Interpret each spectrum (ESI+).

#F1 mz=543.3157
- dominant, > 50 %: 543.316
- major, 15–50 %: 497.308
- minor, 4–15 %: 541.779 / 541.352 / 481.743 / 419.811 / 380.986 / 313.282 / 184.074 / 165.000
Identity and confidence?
Precursor loses CH2O2 to 497.308. It comes off at 6.6 min.

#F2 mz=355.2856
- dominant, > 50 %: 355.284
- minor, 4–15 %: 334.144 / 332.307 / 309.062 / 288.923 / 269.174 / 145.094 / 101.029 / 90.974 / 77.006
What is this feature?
The ion is C21H39O4+. This scan alone may not settle the call. It comes off at 6.6 min.

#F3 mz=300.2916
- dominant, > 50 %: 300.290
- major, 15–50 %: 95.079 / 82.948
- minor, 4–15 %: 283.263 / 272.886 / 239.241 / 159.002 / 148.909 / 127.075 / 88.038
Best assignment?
The ion is C18H38NO2+. This scan alone may not settle the call. It comes off at 6.6 min.

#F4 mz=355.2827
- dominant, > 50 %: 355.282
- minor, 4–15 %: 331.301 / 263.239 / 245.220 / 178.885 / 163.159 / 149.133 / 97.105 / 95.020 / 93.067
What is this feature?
The ion is C21H39O4+. This scan alone may not settle the call. It comes off at 6.6 min.

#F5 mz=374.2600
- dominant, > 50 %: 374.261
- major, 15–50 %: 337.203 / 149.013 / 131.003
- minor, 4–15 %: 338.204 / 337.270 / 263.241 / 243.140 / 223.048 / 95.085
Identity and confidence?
No annotation. It comes off at 6.7 min.

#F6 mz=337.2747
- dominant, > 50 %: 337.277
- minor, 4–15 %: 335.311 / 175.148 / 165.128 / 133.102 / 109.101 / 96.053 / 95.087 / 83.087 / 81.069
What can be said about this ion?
By mass alone: 133.102 C10H13+. It comes off at 6.7 min.

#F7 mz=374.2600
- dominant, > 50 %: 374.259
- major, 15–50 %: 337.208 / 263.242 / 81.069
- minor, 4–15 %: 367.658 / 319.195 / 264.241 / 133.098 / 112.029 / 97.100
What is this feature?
Unknown. It comes off at 6.7 min.

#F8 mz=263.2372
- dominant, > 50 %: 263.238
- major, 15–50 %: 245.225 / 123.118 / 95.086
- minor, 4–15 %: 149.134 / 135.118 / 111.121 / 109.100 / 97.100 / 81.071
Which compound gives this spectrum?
The ion is C18H31O+. It comes off at 6.7 min.

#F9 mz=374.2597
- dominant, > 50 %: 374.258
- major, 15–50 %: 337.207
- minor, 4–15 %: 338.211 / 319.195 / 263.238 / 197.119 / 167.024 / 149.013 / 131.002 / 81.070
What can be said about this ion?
By mass alone: 81.070 C6H9+. It comes off at 6.7 min.

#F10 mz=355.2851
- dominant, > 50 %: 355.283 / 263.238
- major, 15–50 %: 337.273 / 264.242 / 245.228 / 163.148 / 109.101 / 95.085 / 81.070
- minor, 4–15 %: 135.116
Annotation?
C21H39O4+; most likely C21H38O4 as [M+H]+. No structure assigned. Estimated probability 0.93. It comes off at 6.7 min.
Annotated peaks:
  m/z 355.283 precursor
  m/z 337.273 C21H37O3+ (loss of H2O)
  m/z 263.238 C18H31O+ (loss of C3H8O3)
  m/z 245.228 C18H29+ (loss of C3H10O4)
  m/z 163.148 C12H19+ (loss of C9H20O4)
  m/z 135.116 C10H15+
  m/z 109.101 C8H13+
  m/z 95.085 C7H11+
  m/z 81.070 C6H9+

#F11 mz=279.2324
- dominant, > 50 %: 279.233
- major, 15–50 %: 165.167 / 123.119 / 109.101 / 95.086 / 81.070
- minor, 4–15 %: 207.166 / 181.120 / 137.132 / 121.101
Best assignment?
The ion is C18H31O2+. It comes off at 6.8 min.

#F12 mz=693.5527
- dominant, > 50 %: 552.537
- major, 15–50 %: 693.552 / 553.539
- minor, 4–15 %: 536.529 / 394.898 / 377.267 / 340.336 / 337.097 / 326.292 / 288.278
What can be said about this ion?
C37H78N2O7P+; most likely C37H77N2O7P as [M+H]+. No structure assigned. Class: Organic phosphoric acids and derivatives. This scan alone may not settle the call. Estimated probability 0.84. It comes off at 6.8 min.
Annotated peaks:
  m/z 693.552 precursor
  m/z 552.537 C35H70NO3+ (loss of C2H8NO4P)

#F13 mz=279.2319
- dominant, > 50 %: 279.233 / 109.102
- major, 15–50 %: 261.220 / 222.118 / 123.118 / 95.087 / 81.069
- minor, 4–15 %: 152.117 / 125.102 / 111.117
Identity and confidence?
The ion is C18H31O2+. It comes off at 6.8 min.

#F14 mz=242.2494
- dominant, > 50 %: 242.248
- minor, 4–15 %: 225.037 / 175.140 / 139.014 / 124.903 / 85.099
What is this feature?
Tentative composition C15H32NO+. This scan alone may not settle the call. It comes off at 6.8 min.

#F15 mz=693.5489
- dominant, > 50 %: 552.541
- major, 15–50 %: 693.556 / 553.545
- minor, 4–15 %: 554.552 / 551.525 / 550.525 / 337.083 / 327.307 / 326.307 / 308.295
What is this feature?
C37H78N2O7P+; most likely C37H77N2O7P as [M+H]+. No structure assigned. Class: Organic phosphoric acids and derivatives. This scan alone may not settle the call. Estimated probability 0.86. It comes off at 6.9 min.
Annotated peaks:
  m/z 693.556 precursor
  m/z 554.552 C35H72NO3+ (loss of C2H6NO4P)
  m/z 327.307 C24H39+
  m/z 326.307 C20H40NO2+
  m/z 308.295 C20H38NO+

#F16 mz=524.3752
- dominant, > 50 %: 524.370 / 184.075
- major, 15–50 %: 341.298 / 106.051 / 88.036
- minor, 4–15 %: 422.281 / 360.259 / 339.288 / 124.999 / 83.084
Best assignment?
The ion is C26H55NO7P+. This scan alone may not settle the call. Estimated probability 0.93. It comes off at 7.0 min.
Annotated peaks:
  m/z 524.370 precursor
  m/z 422.281 C24H41NO3P+ (loss of C2H14O4)
  m/z 339.288 C21H39O3+ (loss of C5H16NO4P)
  m/z 184.075 C12H10NO+
  m/z 124.999 C2H6O4P+
  m/z 106.051 C3H8NO3+

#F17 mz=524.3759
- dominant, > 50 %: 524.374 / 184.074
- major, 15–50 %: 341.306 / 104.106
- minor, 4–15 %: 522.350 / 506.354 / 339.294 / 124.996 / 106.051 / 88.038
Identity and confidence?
The ion is C26H55NO7P+. This scan alone may not settle the call. Estimated probability 0.98. It comes off at 7.0 min.
Annotated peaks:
  m/z 524.374 precursor
  m/z 341.306 C21H41O3+ (loss of C5H14NO4P)
  m/z 106.051 C3H8NO3+
  m/z 104.106 C5H14NO+
  m/z 88.038 C3H6NO2+

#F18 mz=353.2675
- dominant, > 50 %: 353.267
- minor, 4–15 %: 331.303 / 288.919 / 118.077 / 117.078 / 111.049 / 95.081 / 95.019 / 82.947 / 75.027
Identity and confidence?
Tentative composition C21H37O4+. This scan alone may not settle the call. It comes off at 7.0 min.

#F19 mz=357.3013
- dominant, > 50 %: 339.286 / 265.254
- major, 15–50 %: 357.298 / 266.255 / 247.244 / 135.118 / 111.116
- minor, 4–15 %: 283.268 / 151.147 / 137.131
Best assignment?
C21H41O4+; most likely C21H40O4 as [M+H]+. No structure assigned. Class: Glycerolipids. This scan alone may not settle the call. Estimated probability 0.91. It comes off at 7.1 min.
Annotated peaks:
  m/z 357.298 precursor
  m/z 265.254 C18H33O+ (loss of C3H8O3)
  m/z 247.244 C18H31+ (loss of C3H10O4)
  m/z 135.118 C10H15+
  m/z 111.116 C8H15+

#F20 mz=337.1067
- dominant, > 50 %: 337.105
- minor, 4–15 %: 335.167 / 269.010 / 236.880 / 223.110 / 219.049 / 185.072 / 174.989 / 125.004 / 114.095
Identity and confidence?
The ion is C18H18NaO5+. Another ion of the same compound would help confirm this. It comes off at 7.3 min.

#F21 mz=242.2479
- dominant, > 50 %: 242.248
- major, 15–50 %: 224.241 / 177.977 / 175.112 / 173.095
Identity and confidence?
Tentative composition C15H32NO+. It comes off at 7.4 min.

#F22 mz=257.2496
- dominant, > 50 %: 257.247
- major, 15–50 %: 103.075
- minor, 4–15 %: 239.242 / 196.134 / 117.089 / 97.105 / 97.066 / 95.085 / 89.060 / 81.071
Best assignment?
C16H33O2+; most likely C16H32O2 as [M+H]+. No structure assigned. It comes off at 7.5 min.

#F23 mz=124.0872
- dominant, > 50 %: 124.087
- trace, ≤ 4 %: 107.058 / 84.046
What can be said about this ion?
Tentative composition C6H10N3+. This scan alone may not settle the call. It comes off at 7.5 min.

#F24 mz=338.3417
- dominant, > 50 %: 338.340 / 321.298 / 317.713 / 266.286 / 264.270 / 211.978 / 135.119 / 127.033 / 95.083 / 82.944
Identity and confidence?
Tentative composition C22H44NO+. This scan alone may not settle the call. It comes off at 7.6 min.

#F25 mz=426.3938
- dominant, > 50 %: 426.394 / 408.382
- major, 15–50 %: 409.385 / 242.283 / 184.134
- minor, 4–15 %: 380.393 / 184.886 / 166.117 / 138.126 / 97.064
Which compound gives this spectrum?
The ion is C26H52NO3+. This scan alone may not settle the call. Estimated probability 0.93. It comes off at 7.7 min.
Annotated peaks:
  m/z 426.394 precursor
  m/z 408.382 C26H50NO2+ (loss of H2O)
  m/z 242.283 C16H36N+ (loss of C10H16O3)
  m/z 184.134 C10H18NO2+
  m/z 97.064 C6H9O+

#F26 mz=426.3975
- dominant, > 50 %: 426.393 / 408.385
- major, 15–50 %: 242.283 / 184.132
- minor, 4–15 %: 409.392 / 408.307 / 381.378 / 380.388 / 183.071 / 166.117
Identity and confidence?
Tentative composition C26H52NO3+. This scan alone may not settle the call. Estimated probability 0.86. It comes off at 7.8 min.
Annotated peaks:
  m/z 426.393 precursor
  m/z 408.385 C26H50NO2+ (loss of H2O)
  m/z 380.388 C25H50NO+ (loss of CH2O2)
  m/z 242.283 C16H36N+ (loss of C10H16O3)

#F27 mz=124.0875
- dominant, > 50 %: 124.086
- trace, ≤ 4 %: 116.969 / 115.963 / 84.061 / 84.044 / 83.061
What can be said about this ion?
Tentative composition C6H10N3+. This scan alone may not settle the call. It comes off at 7.8 min.

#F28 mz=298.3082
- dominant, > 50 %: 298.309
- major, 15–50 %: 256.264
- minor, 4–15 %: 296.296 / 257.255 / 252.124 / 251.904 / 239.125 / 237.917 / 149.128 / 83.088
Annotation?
The ion is C19H40NO+. This scan alone may not settle the call. It comes off at 7.8 min.

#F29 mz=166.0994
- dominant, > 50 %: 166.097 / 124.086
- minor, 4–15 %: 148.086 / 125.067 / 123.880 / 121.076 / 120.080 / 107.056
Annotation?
C8H12N3O+; most likely C8H11N3O as [M+H]+. No structure assigned. Estimated probability 0.83. It comes off at 7.9 min.
Annotated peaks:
  m/z 166.097 precursor
  m/z 148.086 C8H10N3+ (loss of H2O)
  m/z 124.086 C6H10N3+ (loss of C2H2O)
  m/z 121.076 C7H9N2+ (loss of CH3NO)

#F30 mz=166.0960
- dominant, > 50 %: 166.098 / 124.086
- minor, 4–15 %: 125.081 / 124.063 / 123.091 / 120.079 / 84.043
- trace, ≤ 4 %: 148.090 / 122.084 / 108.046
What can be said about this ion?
C8H12N3O+; most likely C8H11N3O as [M+H]+. No structure assigned. Estimated probability 0.86. It comes off at 8.1 min.
Annotated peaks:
  m/z 166.098 precursor
  m/z 124.086 C6H10N3+ (loss of C2H2O)
  m/z 123.091 C7H11N2+ (loss of HNCO)
Chance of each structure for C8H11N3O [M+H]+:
  0.08 CC(=O)Nc1ccc(C)c(N)n1 (in silico)
  0.04 CC(=O)Nc1cc(C)cc(N)n1 (in silico)
  0.03 CC(=O)Nc1nc(N)ccc1C (in silico)
  0.85 not listed

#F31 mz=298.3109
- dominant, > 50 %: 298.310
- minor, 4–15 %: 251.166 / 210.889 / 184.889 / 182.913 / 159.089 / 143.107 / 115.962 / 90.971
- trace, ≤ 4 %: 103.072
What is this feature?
Tentative composition C19H40NO+. It comes off at 8.1 min.

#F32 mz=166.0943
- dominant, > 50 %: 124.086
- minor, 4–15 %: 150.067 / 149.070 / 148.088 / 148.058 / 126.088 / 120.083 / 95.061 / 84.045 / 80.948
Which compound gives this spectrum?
By mass alone: 84.045 C4H6NO+. Tentative formulas, best first: C6H13N3NaO+, score 0.17. It comes off at 8.1 min.

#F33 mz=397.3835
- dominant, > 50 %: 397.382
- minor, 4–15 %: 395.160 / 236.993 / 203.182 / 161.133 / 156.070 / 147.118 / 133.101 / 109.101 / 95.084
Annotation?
The ion is C29H49+. This scan alone may not settle the call. It comes off at 8.2 min.

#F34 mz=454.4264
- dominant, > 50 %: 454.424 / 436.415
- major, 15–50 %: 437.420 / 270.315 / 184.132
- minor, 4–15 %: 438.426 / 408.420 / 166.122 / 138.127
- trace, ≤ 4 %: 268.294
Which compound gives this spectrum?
Tentatively 10-(octadecylamino)-10-oxodecanoic acid, CCCCCCCCCCCCCCCCCCNC(=O)CCCCCCCCC(=O)O or a related isomer (C28H55NO3, [M+H]+). Estimated probability 0.67. It comes off at 8.2 min.
Annotated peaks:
  m/z 454.424 precursor
  m/z 436.415 C28H54NO2+ (loss of H2O)
  m/z 408.420 C27H54NO+ (loss of CH2O2)
  m/z 270.315 C18H40N+ (loss of C10H16O3)
  m/z 184.132 C10H18NO2+
  m/z 166.122 C10H16NO+
  m/z 138.127 C9H16N+
Chance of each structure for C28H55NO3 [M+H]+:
  0.67 10-(octadecylamino)-10-oxodecanoic acid, CCCCCCCCCCCCCCCCCCNC(=O)CCCCCCCCC(=O)O
  0.33 not listed

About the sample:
Species: Homo sapiens
Mass spectrometer: impact
Sample: extract: ethanol-water (9:1); material: feces; time: day 24; clinical group: healthy; method: C18 reverse phase, ESI positive, Maxis Impact HD
Dataset: Malawi Legume Study
Keywords: Stool, metabolomics
